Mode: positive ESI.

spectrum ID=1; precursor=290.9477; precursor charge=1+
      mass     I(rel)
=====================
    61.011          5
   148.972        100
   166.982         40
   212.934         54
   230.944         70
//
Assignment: Reads as inorganic or metal-containing ion. Confidence 0.80. Retention time: 0.7 min.

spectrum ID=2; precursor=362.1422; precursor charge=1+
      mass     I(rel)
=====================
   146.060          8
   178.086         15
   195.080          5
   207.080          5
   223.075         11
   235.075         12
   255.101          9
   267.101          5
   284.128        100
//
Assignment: Ion C19H24NO4S+, likely [M+H]+ of C19H23NO4S; structure open. Confidence 0.73. Retention time: 0.7 min.
Peak assignments: 284.128 C17H18NO3+ (loss of C2H6OS); 267.101 C17H15O3+ (loss of C2H9NOS); 255.101 C16H15O3+ (loss of C3H9NOS); 235.075 C16H11O2+ (loss of C3H13NO2S); 223.075 C15H11O2+ (loss of C4H13NO2S); 207.080 C15H11O+ (loss of C4H13NO3S); 195.080 C14H11O+ (loss of C5H13NO3S); 178.086 C10H12NO2+ (loss of C9H12O2S); 146.060 C9H8NO+

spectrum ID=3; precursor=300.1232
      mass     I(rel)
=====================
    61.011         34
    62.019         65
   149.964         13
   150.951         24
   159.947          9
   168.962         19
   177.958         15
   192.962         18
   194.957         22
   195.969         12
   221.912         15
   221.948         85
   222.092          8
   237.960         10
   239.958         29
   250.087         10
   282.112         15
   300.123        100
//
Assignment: Reads as metal adduct ion. Confidence 0.54. Retention time: 0.8 min.

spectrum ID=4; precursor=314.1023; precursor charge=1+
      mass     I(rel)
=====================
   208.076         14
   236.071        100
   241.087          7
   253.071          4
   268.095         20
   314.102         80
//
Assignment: Ion formula probably C17H16NO5+. Confidence 0.58. Retention time: 0.8 min.
Peak assignments: 314.102 C17H16NO5+ precursor; 268.095 C16H14NO3+ (loss of CH2O2); 241.087 C15H13O3+ (loss of C2H3NO2); 236.071 C15H10NO2+ (loss of C2H6O3); 208.076 C14H10NO+ (loss of C3H6O4)

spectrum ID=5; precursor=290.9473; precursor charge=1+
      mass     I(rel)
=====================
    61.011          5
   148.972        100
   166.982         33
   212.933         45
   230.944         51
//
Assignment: Reads as inorganic or metal-containing ion. Confidence 0.80. Retention time: 0.8 min.

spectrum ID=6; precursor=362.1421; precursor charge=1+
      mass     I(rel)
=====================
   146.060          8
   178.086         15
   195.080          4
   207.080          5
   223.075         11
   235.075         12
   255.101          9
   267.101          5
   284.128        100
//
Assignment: Ion C19H24NO4S+, likely [M+H]+ of C19H23NO4S; structure open. Confidence 0.73. Retention time: 0.8 min.
Peak assignments: 284.128 C17H18NO3+ (loss of C2H6OS); 267.101 C17H15O3+ (loss of C2H9NOS); 255.101 C16H15O3+ (loss of C3H9NOS); 235.075 C16H11O2+ (loss of C3H13NO2S); 223.075 C15H11O2+ (loss of C4H13NO2S); 207.080 C15H11O+ (loss of C4H13NO3S); 195.080 C14H11O+ (loss of C5H13NO3S); 178.086 C10H12NO2+ (loss of C9H12O2S); 146.060 C9H8NO+

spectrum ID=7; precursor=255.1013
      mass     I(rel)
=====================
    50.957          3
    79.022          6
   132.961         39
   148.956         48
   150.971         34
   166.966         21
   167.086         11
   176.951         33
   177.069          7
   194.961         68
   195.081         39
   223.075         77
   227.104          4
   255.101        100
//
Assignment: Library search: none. Formula: undetermined. Precursor loses CH4O to 223.075, C2H4O2 to 195.081. Retention time: 0.8 min.

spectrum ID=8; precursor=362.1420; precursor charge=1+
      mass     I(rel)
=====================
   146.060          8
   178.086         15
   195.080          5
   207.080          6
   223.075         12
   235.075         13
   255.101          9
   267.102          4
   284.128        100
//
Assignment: Ion C19H24NO4S+, likely [M+H]+ of C19H23NO4S; structure open. Confidence 0.73. Retention time: 0.8 min.
Peak assignments: 284.128 C17H18NO3+ (loss of C2H6OS); 267.102 C17H15O3+ (loss of C2H9NOS); 255.101 C16H15O3+ (loss of C3H9NOS); 235.075 C16H11O2+ (loss of C3H13NO2S); 223.075 C15H11O2+ (loss of C4H13NO2S); 207.080 C15H11O+ (loss of C4H13NO3S); 195.080 C14H11O+ (loss of C5H13NO3S); 178.086 C10H12NO2+ (loss of C9H12O2S); 146.060 C9H8NO+

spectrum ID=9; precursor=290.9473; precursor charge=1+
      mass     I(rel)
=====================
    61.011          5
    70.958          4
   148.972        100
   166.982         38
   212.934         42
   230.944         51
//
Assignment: Reads as inorganic or metal-containing ion. Confidence 0.80. Retention time: 0.8 min.

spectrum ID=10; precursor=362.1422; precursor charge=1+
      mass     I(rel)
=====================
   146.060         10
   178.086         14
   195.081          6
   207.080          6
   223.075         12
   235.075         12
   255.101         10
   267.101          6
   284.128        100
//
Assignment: Ion C19H24NO4S+, likely [M+H]+ of C19H23NO4S; structure open. Confidence 0.73. Retention time: 0.9 min.
Peak assignments: 284.128 C17H18NO3+ (loss of C2H6OS); 267.101 C17H15O3+ (loss of C2H9NOS); 255.101 C16H15O3+ (loss of C3H9NOS); 235.075 C16H11O2+ (loss of C3H13NO2S); 223.075 C15H11O2+ (loss of C4H13NO2S); 207.080 C15H11O+ (loss of C4H13NO3S); 195.081 C14H11O+ (loss of C5H13NO3S); 178.086 C10H12NO2+ (loss of C9H12O2S); 146.060 C9H8NO+

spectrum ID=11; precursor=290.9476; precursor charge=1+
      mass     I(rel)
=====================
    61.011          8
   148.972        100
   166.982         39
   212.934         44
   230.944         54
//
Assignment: Reads as inorganic or metal-containing ion. Confidence 0.80. Retention time: 0.9 min.

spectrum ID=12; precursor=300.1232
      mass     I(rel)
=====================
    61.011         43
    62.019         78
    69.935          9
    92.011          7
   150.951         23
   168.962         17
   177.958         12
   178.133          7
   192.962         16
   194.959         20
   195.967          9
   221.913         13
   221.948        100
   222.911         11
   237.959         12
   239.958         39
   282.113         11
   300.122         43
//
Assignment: Reads as metal adduct ion. Confidence 0.54. Retention time: 0.9 min.

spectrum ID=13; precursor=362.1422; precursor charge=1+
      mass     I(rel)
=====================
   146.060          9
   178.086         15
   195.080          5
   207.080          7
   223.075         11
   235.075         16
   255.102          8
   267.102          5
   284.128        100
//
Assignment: Ion C19H24NO4S+, likely [M+H]+ of C19H23NO4S; structure open. Confidence 0.73. Retention time: 0.9 min.
Peak assignments: 284.128 C17H18NO3+ (loss of C2H6OS); 267.102 C17H15O3+ (loss of C2H9NOS); 255.102 C16H15O3+ (loss of C3H9NOS); 235.075 C16H11O2+ (loss of C3H13NO2S); 223.075 C15H11O2+ (loss of C4H13NO2S); 207.080 C15H11O+ (loss of C4H13NO3S); 195.080 C14H11O+ (loss of C5H13NO3S); 178.086 C10H12NO2+ (loss of C9H12O2S); 146.060 C9H8NO+

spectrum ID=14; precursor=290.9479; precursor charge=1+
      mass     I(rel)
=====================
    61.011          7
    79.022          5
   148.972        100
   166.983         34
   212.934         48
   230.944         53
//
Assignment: Reads as inorganic or metal-containing ion. Confidence 0.80. Retention time: 0.9 min.

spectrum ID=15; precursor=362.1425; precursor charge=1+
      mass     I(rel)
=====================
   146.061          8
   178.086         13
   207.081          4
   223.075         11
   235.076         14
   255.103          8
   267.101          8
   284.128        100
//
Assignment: Ion C19H24NO4S+, likely [M+H]+ of C19H23NO4S; structure open. Confidence 0.73. Retention time: 1.0 min.
Peak assignments: 284.128 C17H18NO3+ (loss of C2H6OS); 267.101 C17H15O3+ (loss of C2H9NOS); 255.103 C16H15O3+ (loss of C3H9NOS); 235.076 C16H11O2+ (loss of C3H13NO2S); 223.075 C15H11O2+ (loss of C4H13NO2S); 207.081 C15H11O+ (loss of C4H13NO3S); 178.086 C10H12NO2+ (loss of C9H12O2S); 146.061 C9H8NO+

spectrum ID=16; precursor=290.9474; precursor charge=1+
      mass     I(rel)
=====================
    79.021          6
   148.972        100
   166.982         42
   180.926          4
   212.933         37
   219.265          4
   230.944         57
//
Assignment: Reads as inorganic or metal-containing ion. Confidence 0.80. Retention time: 1.0 min.

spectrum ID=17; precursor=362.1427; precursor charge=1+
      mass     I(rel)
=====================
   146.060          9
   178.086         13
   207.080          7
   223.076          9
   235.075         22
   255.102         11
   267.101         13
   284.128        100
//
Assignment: Ion C19H24NO4S+, likely [M+H]+ of C19H23NO4S; structure open. Confidence 0.73. Retention time: 1.0 min.
Peak assignments: 284.128 C17H18NO3+ (loss of C2H6OS); 267.101 C17H15O3+ (loss of C2H9NOS); 255.102 C16H15O3+ (loss of C3H9NOS); 235.075 C16H11O2+ (loss of C3H13NO2S); 223.076 C15H11O2+ (loss of C4H13NO2S); 207.080 C15H11O+ (loss of C4H13NO3S); 178.086 C10H12NO2+ (loss of C9H12O2S); 146.060 C9H8NO+

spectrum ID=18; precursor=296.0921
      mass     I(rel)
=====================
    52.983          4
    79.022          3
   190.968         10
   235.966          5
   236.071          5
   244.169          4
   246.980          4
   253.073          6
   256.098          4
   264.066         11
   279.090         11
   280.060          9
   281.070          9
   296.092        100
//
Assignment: Ion C17H14NO4+, likely [M+H]+ of C17H13NO4; structure open. Confidence 0.88. Retention time: 1.0 min.
Peak assignments: 296.092 C17H14NO4+ precursor; 280.060 C16H10NO4+ (loss of CH4); 264.066 C16H10NO3+ (loss of CH4O); 236.071 C15H10NO2+ (loss of C2H4O2)

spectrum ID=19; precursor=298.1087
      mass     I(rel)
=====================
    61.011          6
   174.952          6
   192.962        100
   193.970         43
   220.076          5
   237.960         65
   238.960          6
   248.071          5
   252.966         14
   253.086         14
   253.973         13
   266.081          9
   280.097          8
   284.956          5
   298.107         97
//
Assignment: Ion formula probably C17H16NO4+. A better scan would help confirm this. Much of the strong signal is not assigned to this ion. Retention time: 1.0 min.

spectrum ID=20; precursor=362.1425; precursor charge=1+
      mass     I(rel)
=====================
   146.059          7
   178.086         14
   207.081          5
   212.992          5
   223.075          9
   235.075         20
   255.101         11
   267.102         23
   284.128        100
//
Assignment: Ion C19H24NO4S+, likely [M+H]+ of C19H23NO4S; structure open. Confidence 0.73. Retention time: 1.0 min.
Peak assignments: 284.128 C17H18NO3+ (loss of C2H6OS); 267.102 C17H15O3+ (loss of C2H9NOS); 255.101 C16H15O3+ (loss of C3H9NOS); 235.075 C16H11O2+ (loss of C3H13NO2S); 223.075 C15H11O2+ (loss of C4H13NO2S); 207.081 C15H11O+ (loss of C4H13NO3S); 178.086 C10H12NO2+ (loss of C9H12O2S); 146.059 C9H8NO+

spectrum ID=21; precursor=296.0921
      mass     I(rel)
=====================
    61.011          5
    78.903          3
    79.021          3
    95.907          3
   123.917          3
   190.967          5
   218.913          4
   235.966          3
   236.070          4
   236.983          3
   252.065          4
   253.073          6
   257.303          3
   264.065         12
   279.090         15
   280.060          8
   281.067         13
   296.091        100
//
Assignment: Ion C17H14NO4+, likely [M+H]+ of C17H13NO4; structure open. A better scan would help confirm this. Confidence 0.89. Retention time: 1.0 min.
Peak assignments: 296.091 C17H14NO4+ precursor; 280.060 C16H10NO4+ (loss of CH4); 264.065 C16H10NO3+ (loss of CH4O); 252.065 C15H10NO3+ (loss of C2H4O); 236.070 C15H10NO2+ (loss of C2H4O2)

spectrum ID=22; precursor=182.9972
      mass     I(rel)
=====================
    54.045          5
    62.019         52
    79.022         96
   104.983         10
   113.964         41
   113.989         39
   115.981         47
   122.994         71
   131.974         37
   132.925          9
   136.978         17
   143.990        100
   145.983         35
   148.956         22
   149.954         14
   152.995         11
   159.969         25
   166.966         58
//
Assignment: Probably not a sample metabolite as such: iron adduct ion, FeC4H7N4O+. A better scan would help confirm this. Confidence 0.79. Retention time: 1.1 min.

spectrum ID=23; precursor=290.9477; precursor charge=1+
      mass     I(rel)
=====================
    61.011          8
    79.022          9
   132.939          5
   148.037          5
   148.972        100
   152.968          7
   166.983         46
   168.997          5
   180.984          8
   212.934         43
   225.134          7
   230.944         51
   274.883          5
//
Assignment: Reads as inorganic or metal-containing ion. Confidence 0.80. Retention time: 1.1 min.

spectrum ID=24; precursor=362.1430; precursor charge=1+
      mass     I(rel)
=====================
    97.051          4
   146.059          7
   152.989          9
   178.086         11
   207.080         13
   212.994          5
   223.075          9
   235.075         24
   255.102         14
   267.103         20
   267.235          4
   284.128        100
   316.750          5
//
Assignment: Ion C19H24NO4S+, likely [M+H]+ of C19H23NO4S; structure open. Confidence 0.72. Retention time: 1.1 min.
Peak assignments: 284.128 C17H18NO3+ (loss of C2H6OS); 255.102 C16H15O3+ (loss of C3H9NOS); 235.075 C16H11O2+ (loss of C3H13NO2S); 223.075 C15H11O2+ (loss of C4H13NO2S); 207.080 C15H11O+ (loss of C4H13NO3S); 178.086 C10H12NO2+ (loss of C9H12O2S); 146.059 C9H8NO+

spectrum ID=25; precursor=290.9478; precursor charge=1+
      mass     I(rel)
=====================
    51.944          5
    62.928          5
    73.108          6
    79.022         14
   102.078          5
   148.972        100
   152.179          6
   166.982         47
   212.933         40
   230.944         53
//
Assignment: Reads as inorganic or metal-containing ion. Confidence 0.80. Retention time: 1.1 min.

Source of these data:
Instrument: LTQ Orbitrap
Preparation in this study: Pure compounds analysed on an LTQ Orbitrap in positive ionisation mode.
This injection: run type: standard; material: pure plant-derived natural compound; method: LTQ Orbitrap, positive mode
Study: MSMS-Chooser-[PF021361-STds]
Repository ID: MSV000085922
